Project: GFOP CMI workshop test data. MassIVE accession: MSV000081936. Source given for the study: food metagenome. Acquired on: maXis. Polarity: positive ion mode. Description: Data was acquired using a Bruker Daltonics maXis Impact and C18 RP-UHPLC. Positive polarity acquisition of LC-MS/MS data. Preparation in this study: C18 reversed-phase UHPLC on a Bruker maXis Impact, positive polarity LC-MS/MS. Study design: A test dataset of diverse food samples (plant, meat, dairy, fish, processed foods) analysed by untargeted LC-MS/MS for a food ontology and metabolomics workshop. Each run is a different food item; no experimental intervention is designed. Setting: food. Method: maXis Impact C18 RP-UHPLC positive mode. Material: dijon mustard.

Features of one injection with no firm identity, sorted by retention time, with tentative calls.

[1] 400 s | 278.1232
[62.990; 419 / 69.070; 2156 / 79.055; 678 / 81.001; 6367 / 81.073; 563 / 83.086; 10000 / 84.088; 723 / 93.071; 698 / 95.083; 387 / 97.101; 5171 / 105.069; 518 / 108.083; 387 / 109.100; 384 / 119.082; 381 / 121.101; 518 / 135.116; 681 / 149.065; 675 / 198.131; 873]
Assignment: Ranked ion formulas (unconfirmed): C12H24NO2S2+ (score 0.33, explains 81%). Low-mass fragments fit 97.101 C7H13+, 93.071 C7H9+, 83.086 C6H11+, 79.055 C6H7+, 69.070 C5H9+.

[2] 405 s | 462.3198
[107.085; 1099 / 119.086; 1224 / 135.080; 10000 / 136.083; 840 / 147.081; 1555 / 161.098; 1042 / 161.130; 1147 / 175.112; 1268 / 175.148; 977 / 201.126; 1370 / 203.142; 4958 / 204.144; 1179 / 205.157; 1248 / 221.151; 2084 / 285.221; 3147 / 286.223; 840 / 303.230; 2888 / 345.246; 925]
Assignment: Tentative composition C27H44NO5+. Estimated probability 0.60.
Peaks: 107.085 C8H11+ | 119.086 C9H11+ | 135.080 C9H11O+ | 147.081 C10H11O+ | 161.098 C11H13O+ | 161.130 C12H17+ | 175.112 C12H15O+ | 175.148 C13H19+ | 201.126 C14H17O+ | 203.142 C14H19O+ | 205.157 C14H21O+ | 221.151 C14H21O2+ | 285.221 C20H29O+ loss of C7H15NO4 | 303.230 C20H31O2+ loss of C7H13NO3

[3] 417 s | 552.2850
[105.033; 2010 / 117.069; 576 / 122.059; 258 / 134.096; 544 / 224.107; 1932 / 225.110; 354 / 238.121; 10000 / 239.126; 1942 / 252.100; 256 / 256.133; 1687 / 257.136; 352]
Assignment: Likely formula C34H34N2O4 ([M+NH4]+, ion C34H38N3O4+). Estimated probability 0.84.
Possible structures for C34H34N2O4 [M+NH4]+ (probability): O=C(NC(COC(=O)C(CCCc1ccccc1)NC(=O)c1ccccc1)Cc1ccccc1)c1ccccc1 (in silico), p=0.14 | something else, p=0.86
Peaks: 105.033 C7H5O+ | 117.069 C9H9+ | 134.096 C9H12N+ | 224.107 C15H14NO+ | 238.121 C16H16NO+ | 256.133 C16H18NO2+

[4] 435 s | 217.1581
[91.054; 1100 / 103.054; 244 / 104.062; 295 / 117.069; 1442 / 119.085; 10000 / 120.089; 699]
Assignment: [M+H]+ of C15H20O, probably ar-Turmerone, CC(C)=CC(=O)CC(C)c1ccc(C)cc1. Class: Prenol lipids. Estimated probability 0.79.
Possible structures for C15H20O [M+H]+ (probability): ar-Turmerone, CC(C)=CC(=O)CC(C)c1ccc(C)cc1, p=0.79 | something else, p=0.21
Peaks: 91.054 C7H7+ benzyl/tropylium | 117.069 C9H9+ loss of C6H12O | 119.085 C9H11+ (piece *C(C)c1ccc(C)cc1)

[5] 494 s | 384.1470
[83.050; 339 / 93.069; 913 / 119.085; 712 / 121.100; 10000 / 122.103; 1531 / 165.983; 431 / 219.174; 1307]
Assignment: No confident match or formula.

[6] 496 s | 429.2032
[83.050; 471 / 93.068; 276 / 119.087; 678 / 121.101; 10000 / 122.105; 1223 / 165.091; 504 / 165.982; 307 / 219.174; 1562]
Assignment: Not annotated.

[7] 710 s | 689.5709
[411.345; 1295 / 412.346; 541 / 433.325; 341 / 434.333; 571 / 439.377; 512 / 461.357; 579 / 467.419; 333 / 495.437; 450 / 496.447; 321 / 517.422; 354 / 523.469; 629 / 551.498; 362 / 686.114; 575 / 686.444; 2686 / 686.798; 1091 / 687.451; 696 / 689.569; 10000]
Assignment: Composition C41H78NaO6+; not identified further. Class: Glycerolipids. Estimated probability 0.93.
Peaks: 433.325 C25H46NaO4+ | 461.357 C27H50NaO4+ | 467.419 C31H56NaO+ | 517.422 C31H58NaO4+ loss of C10H20O2 | 689.569 precursor

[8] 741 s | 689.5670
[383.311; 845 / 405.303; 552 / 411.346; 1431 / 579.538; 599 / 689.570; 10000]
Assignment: Likely formula C41H78O6 ([M+Na]+, ion C41H78NaO6+). Class: Glycerolipids. Estimated probability 0.81.
